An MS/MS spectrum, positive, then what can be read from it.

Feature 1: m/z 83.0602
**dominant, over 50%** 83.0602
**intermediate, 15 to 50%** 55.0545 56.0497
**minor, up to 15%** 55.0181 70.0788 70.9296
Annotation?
Ion C4H7N2+, likely [M+H]+ of C4H6N2; structure open. Observed at 388 s.

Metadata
Sample origin: Mus musculus
Acquired on: Q Exactive
Health: Chagas disease (infected)
Method: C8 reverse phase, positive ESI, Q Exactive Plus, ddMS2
Time: 89 days
Material: stomach tissue
Stomach position: left
Study: Mice GIMap Stomach Positive
MassIVE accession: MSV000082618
